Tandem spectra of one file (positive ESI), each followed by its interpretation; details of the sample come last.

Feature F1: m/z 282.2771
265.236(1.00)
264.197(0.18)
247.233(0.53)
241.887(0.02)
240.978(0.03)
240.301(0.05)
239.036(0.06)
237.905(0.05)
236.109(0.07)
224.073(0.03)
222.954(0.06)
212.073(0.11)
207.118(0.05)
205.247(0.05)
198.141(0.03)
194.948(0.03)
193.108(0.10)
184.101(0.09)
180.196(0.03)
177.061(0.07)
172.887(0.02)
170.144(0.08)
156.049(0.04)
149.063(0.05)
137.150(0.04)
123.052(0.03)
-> Best ion formula, uncertain: C18H36NO+. Much of the strong signal is not assigned to this ion. Eluted at 2.2 min.

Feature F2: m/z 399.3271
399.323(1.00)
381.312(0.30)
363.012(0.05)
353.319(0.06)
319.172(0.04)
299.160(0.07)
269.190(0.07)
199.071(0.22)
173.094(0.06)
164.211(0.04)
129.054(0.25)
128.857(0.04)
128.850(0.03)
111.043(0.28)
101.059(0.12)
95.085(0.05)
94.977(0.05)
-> By mass alone: 129.054 C6H9O3+, 111.043 C6H7O2+, 101.059 C5H9O2+, 95.085 C7H11+. Eluted at 2.2 min.

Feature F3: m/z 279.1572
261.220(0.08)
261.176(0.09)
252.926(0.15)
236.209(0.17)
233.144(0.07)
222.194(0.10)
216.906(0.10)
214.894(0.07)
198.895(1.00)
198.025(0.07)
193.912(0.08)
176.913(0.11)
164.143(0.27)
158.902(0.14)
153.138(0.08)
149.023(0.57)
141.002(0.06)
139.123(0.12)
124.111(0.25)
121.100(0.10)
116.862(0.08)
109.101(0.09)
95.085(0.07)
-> By mass alone: 153.138 C9H17N2+, 139.123 C8H15N2+, 124.111 C8H14N+, 121.100 C9H13+, 95.085 C7H11+. Eluted at 2.4 min.

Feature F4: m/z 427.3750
392.184(0.04)
362.017(0.04)
226.948(0.04)
153.991(0.04)
147.065(0.07) "C6H11O4+"
130.996(0.04)
129.054(0.66) "C6H9O3+"
111.043(1.00) "C6H7O2+"
110.934(0.03)
101.059(0.43) "C5H9O2+"
93.927(0.03)
-> C26H51O4+; most likely C26H50O4 as [M+H]+. No structure assigned. Likely class: Fatty Acyls. Eluted at 2.4 min.
Possible structures for C26H50O4 [M+H]+ (probability): 0.21 bis(8-methylnonyl) hexanedioate, CC(C)CCCCCCCOC(=O)CCCCC(=O)OCCCCCCCC(C)C | 0.08 didecyl hexanedioate, CCCCCCCCCCOC(=O)CCCCC(=O)OCCCCCCCCCC | 0.03 bis(5-methyl-2-propan-2-ylhexyl) hexanedioate, CC(C)CCC(COC(=O)CCCCC(=O)OCC(CCC(C)C)C(C)C)C(C)C | 0.68 not listed

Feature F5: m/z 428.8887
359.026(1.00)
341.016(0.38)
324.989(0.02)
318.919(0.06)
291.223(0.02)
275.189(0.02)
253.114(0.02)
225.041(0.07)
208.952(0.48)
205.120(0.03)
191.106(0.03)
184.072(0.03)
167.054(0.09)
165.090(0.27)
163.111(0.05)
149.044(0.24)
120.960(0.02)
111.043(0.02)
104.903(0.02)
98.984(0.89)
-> Ion formula C9H16Cl6O4P+; adduct and structure open. Much of the strong signal is not assigned to this ion. Eluted at 2.5 min.

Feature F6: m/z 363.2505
307.107(0.34)
305.155(0.46)
297.702(0.15)
251.045(1.00)
234.882(0.14)
223.889(0.13)
184.175(0.13)
162.154(0.13)
149.022(0.84) "C8H5O3+"
135.115(0.23)
133.103(0.14)
123.116(0.13) "C9H15+"
121.100(0.35) "C9H13+"
121.009(0.15)
109.100(0.37) "C8H13+"
107.086(0.25) "C8H11+"
105.069(0.18) "C8H9+"
95.085(0.66) "C7H11+"
93.069(0.42) "C7H9+"
91.053(0.25) "C7H7+"
-> Ion formula C22H35O4+; adduct and structure open. Eluted at 2.6 min.

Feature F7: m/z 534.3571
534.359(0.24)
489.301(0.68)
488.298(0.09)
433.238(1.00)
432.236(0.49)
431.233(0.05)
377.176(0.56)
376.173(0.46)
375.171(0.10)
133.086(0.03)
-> Losses from the precursor: C2H7N to 489.301. Candidate ion formulas, none certain: C31H52NO4S+ (52% of fragment height). Eluted at 2.7 min.

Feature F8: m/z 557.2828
557.279(0.12) "precursor"
403.282(0.16) "C25H39O4+"
385.271(1.00) "C25H37O3+"
367.262(0.13) "C25H35O2+"
329.243(0.07)
327.225(0.04)
311.235(0.70) "C22H31O+"
293.225(0.49) "C22H29+"
283.241(0.09) "C21H31+"
269.224(0.22) "C20H29+"
267.211(0.07)
247.057(0.10) "C6H16O8P+"
227.177(0.11)
213.162(0.17) "C16H21+"
201.162(0.05) "C15H21+"
199.149(0.07)
195.002(0.14)
185.131(0.09) "C14H17+"
183.115(0.05) "C14H15+"
173.020(0.25) "C3H10O6P+"
171.116(0.07) "C13H15+"
161.131(0.05) "C12H17+"
159.115(0.05) "C12H15+"
145.100(0.06) "C11H13+"
133.085(0.05) "C6H13O3+"
129.054(0.14) "C6H9O3+"
119.086(0.08) "C9H11+"
98.984(0.14) "H4O4P+"
-> Probably LPG 22:6, C28H45O9P, as [M+H]+. Eluted at 2.8 min.

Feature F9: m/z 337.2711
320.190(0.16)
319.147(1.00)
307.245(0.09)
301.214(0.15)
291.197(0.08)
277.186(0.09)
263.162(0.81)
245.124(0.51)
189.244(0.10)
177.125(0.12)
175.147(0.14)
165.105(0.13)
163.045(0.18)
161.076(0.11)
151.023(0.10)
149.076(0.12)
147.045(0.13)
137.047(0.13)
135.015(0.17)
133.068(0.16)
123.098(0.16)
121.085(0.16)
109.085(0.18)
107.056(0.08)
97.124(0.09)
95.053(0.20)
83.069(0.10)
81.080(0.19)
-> Best ion formula, uncertain: C21H37O3+. Much of the strong signal is not assigned to this ion. Eluted at 2.9 min.

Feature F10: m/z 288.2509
288.251(0.26) "precursor"
270.241(0.05) "C16H32NO2+"
227.199(0.34) "C14H27O2+"
106.086(1.00) "C4H12NO2+"
-> [M+H]+ of C16H33NO3; probably Lauryl diethanolamide, CCCCCCCCCCCC(=O)N(CCO)CCO or a near isomer. Likely class: Fatty Acyls. Eluted at 3.0 min.
Possible structures for C16H33NO3 [M+H]+ (probability): 0.43 Lauryl diethanolamide, CCCCCCCCCCCC(=O)N(CCO)CCO | 0.57 not listed

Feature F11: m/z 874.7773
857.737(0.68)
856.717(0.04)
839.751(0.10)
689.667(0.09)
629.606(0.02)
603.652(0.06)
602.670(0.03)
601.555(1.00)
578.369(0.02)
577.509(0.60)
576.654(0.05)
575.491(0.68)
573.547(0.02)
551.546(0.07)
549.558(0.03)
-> Best ion formula, uncertain: C55H104NO6+. Eluted at 3.1 min.

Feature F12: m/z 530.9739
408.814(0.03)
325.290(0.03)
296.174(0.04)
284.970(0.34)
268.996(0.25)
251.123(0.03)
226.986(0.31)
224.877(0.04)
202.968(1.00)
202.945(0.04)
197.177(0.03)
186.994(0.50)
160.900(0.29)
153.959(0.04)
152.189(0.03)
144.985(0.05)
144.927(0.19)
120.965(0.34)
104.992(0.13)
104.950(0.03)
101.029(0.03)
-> Likely inorganic or metal-containing ion. Eluted at 3.3 min.

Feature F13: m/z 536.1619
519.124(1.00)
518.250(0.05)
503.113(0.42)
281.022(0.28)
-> Likely siloxane background ion. This scan alone may not settle the call. Eluted at 3.4 min.

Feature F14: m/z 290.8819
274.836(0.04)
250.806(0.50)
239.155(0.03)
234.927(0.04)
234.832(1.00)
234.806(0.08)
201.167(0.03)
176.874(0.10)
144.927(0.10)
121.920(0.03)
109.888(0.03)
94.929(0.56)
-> Likely inorganic or metal-containing ion. Eluted at 3.4 min.

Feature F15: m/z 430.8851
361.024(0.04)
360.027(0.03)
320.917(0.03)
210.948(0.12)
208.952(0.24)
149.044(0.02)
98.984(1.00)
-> Likely inorganic or metal-containing ion. Eluted at 3.6 min.

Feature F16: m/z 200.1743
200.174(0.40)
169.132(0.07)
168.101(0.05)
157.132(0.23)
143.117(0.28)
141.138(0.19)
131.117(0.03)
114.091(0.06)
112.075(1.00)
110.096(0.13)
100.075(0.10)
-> Candidate ion formulas, none certain: C10H22N3O+ (92% of fragment height). Top candidate: [M+H]+ of C10H21N3O. Assuming C10H22N3O+: fragment formulas: 169.132 C9H17N2O+, 157.132 C8H17N2O+, 143.117 C7H15N2O+, 141.138 C8H17N2+, 114.091 C6H12NO+, 112.075 C6H10NO+, 110.096 C7H12N+, 100.075 C5H10NO+. Eluted at 3.7 min.

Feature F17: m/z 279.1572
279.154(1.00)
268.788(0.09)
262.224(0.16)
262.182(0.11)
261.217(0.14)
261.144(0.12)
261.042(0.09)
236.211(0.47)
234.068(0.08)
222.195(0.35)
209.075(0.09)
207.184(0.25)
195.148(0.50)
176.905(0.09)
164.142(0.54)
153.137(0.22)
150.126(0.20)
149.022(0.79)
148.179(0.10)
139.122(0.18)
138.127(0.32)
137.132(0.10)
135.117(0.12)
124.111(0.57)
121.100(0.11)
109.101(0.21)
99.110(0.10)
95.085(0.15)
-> Best ion formula, uncertain: C16H23O4+. Eluted at 3.8 min.

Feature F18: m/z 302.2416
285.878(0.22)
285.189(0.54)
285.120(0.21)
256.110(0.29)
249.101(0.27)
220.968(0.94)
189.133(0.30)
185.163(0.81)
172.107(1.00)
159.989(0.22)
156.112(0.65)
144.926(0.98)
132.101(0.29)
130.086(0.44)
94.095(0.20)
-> By mass alone: 172.107 C7H14N3O2+, 156.112 C7H14N3O+, 132.101 C6H14NO2+, 130.086 C6H12NO2+. Eluted at 4.0 min.

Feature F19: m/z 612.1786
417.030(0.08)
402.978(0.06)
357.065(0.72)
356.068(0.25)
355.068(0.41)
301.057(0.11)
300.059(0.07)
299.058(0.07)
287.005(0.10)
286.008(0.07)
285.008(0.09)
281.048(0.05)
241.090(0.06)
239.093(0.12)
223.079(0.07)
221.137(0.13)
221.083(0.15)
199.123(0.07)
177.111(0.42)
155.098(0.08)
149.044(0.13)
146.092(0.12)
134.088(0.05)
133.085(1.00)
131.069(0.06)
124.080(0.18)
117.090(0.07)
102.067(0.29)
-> By mass alone: 133.085 C6H13O3+, 117.090 C6H13O2+. Often a marker: 133.085 (polyethylene glycol unit); isomers are possible. Eluted at 4.1 min.

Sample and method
Sample origin: Mus musculus
Study design: Lipidomics of mouse lungs during normal postnatal development, comparing post-natal day 7, day 14 and adult animals. Lipid fractions from a modified Folch extraction were analysed by LC-MS/MS.
Material: lung
Strain: C57BL/6J
Method: LC-MS/MS lipidomics, HSS T3 column, Velos Orbitrap, positive mode
Title: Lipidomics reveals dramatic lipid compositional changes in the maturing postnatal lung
